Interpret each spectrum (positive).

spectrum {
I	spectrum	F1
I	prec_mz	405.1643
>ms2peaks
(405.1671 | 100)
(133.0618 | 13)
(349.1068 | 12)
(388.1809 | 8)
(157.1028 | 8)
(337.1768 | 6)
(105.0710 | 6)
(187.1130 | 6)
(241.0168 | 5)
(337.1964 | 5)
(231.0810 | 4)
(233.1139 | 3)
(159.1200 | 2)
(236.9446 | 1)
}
Best ion formula, uncertain: C23H26NaO5+. Another ion of the same compound would help confirm this. Confidence 0.58. Elutes at 66 s.
Assigned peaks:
405.1671: C23H26NaO5+ (precursor)
349.1068: C19H18NaO5+ (loss of C4H8)
233.1139: C12H18NaO3+
231.0810: C17H11O+
187.1130: C13H15O+
157.1028: C12H13+
133.0618: C7H10NaO+
105.0710: C8H9+

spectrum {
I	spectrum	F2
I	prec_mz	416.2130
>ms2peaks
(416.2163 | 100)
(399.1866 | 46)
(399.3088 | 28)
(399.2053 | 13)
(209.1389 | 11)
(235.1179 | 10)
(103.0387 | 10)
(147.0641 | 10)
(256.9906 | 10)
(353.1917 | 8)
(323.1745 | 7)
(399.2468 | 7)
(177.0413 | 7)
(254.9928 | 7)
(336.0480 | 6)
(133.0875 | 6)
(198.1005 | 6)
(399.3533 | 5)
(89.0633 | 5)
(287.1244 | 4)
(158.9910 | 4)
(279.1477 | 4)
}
Neutral losses: NH3 to 399.1866. Low-mass fragments fit 103.0387 C4H7O3+. Elutes at 21 s.

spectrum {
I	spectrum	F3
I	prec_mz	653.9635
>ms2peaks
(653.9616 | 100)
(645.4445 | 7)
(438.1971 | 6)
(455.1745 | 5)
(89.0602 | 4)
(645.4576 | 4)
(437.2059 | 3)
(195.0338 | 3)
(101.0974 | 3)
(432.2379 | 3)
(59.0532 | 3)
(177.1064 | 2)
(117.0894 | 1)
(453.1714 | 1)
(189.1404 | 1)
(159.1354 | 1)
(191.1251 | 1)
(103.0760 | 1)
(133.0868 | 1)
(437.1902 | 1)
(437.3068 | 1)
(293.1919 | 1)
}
Low-mass fragments fit 101.0974 C6H13O+, 89.0602 C4H9O2+. Elutes at 37 s.

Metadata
Organism or sample type: Homo sapiens
Method: positive mode
Time: 3 months
Clinical group: no significant arthralgia, stayed on therapy
Treatment: aromatase inhibitor therapy
Material: serum
Project: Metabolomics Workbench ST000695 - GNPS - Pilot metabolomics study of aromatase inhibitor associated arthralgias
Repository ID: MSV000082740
